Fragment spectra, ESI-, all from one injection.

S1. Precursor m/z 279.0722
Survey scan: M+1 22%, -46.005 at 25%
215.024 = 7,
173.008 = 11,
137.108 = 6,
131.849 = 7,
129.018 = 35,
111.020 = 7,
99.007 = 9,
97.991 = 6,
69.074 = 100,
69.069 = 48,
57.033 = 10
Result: Ion formula C10H15O9-; adduct and structure open. This scan alone may not settle the call. Some main peaks are unassigned, so the spectrum may be mixed. Observed at 3.1 min. Collision energy 21.5.

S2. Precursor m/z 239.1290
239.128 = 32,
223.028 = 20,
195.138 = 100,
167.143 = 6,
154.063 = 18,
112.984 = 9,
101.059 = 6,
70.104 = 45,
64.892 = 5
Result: Losses from the precursor: CO2 to 195.138. No confident formula. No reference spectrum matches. Observed at 3.1 min. Collision energy 21.5.

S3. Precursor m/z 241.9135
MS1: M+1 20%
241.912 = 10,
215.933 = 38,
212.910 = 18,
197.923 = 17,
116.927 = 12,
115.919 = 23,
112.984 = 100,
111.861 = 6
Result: Likely inorganic or metal-containing ion. (p = 0.80). Observed at 3.1 min. Collision energy 21.5.

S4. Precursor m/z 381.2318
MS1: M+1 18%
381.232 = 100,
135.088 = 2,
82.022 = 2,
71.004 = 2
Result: Ion formula probably C18H37O6S-. This ion alone may not settle the call. Observed at 3.1 min. Collision energy 21.5.

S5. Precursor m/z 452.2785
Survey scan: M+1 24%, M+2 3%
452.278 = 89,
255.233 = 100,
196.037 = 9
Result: Probably LPE 16:0, C21H44NO7P, as [M-H]-. (p = 0.78). Observed at 3.1 min. Collision energy 21.5.
Fragment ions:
196.037: C5H11NO5P-
255.233: C16H31O2-
452.278: C21H43NO7P- precursor

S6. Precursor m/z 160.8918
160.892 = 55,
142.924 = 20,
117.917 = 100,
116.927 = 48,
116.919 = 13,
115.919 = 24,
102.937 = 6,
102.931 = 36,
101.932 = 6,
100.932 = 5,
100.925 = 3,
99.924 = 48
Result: Likely inorganic or metal-containing ion. (p = 0.80) The spectrum may be mixed. Observed at 3.1 min. Collision energy 21.5.

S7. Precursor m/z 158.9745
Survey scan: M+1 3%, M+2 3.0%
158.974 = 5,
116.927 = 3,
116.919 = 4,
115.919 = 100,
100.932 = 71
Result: Likely inorganic or metal-containing ion. (p = 0.80). Observed at 3.2 min. Collision energy 21.5.

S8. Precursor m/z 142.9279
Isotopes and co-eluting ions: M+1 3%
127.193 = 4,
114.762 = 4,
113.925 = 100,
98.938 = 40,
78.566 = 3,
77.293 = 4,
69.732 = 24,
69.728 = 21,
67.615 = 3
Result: Likely inorganic or metal-containing ion. This scan alone may not settle the call. (p = 0.78). Observed at 3.2 min. Collision energy 21.5.

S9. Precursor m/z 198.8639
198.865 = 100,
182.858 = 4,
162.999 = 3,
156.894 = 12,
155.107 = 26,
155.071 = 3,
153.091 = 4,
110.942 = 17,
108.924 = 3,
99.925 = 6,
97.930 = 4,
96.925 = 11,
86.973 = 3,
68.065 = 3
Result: Likely inorganic or metal-containing ion. (p = 0.80) The spectrum may be mixed. Observed at 3.2 min. Collision energy 21.5.

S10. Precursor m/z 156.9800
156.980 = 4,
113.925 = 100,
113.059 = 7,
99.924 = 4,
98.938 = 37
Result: Likely inorganic or metal-containing ion. (p = 0.80). Observed at 3.2 min. Collision energy 21.5.

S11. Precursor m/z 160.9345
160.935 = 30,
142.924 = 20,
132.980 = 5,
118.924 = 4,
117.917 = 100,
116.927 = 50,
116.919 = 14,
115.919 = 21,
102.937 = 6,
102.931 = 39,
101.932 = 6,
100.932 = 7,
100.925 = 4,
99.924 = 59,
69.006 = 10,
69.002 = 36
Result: Likely inorganic or metal-containing ion. (p = 0.80) The spectrum may be mixed. Observed at 3.2 min. Collision energy 21.5.

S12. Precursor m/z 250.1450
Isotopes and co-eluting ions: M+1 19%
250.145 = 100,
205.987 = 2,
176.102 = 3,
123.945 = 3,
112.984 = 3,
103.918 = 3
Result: Likely inorganic or metal-containing ion. This scan alone may not settle the call. (p = 0.78). Observed at 3.2 min. Collision energy 21.5.

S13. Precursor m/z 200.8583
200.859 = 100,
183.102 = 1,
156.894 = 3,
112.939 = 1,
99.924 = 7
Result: Likely inorganic or metal-containing ion. This scan alone may not settle the call. (p = 0.78). Observed at 3.2 min. Collision energy 21.5.

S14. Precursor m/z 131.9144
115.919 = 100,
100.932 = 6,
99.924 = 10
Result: Likely inorganic or metal-containing ion. This scan alone may not settle the call. (p = 0.78). Observed at 3.2 min. Collision energy 21.5.

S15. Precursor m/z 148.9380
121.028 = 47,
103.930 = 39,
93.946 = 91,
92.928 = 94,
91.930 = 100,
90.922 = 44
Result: Likely inorganic or metal-containing ion. (p = 0.80) The spectrum may be mixed. Observed at 3.2 min. Collision energy 21.5.

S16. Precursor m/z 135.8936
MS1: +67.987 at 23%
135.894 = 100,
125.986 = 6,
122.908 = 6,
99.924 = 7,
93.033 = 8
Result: Likely inorganic or metal-containing ion. (p = 0.65). Observed at 3.2 min. Collision energy 21.5.

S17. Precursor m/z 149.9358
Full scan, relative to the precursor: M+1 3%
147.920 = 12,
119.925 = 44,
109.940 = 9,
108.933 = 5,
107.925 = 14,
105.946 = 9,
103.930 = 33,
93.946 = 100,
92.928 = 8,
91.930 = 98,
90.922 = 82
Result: Likely inorganic or metal-containing ion. (p = 0.80). Observed at 3.2 min. Collision energy 21.5.

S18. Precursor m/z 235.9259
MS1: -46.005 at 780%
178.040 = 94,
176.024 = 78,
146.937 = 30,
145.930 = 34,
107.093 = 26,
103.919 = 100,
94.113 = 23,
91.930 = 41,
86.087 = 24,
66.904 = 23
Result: Likely inorganic or metal-containing ion. This scan alone may not settle the call. (p = 0.78). Observed at 3.2 min. Collision energy 21.5.

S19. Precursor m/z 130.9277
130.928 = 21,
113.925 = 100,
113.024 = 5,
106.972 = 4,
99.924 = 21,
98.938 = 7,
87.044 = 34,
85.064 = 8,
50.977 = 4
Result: Likely inorganic or metal-containing ion. (p = 0.80). Observed at 3.3 min. Collision energy 21.5.

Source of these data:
Organism or sample type: Solanum lycopersicum
MS platform: Thermo Q Exactive Plus Orbitrap
Study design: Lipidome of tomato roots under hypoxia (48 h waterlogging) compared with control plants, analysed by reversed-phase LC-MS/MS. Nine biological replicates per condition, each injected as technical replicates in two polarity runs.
This injection: treatment: hypoxia (48 h waterlogging); extract: isopropanol/chloroform/methanol lipid extraction; method: C30 reversed phase, negative mode; material: roots; strain: Moneymaker
Data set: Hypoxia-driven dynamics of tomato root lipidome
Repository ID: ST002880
